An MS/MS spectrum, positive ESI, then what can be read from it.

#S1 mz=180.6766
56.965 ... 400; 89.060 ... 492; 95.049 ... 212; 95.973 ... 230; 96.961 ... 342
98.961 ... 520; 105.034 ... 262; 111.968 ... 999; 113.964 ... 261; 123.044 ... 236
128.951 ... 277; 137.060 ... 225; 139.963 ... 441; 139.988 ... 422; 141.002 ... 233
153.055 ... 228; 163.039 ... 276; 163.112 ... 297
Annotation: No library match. Formula: undetermined. Observed at 503 s.

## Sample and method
The study covers: Aspergillaceae sp., Meruliaceae sp.
Instrument: Q Exactive Plus
This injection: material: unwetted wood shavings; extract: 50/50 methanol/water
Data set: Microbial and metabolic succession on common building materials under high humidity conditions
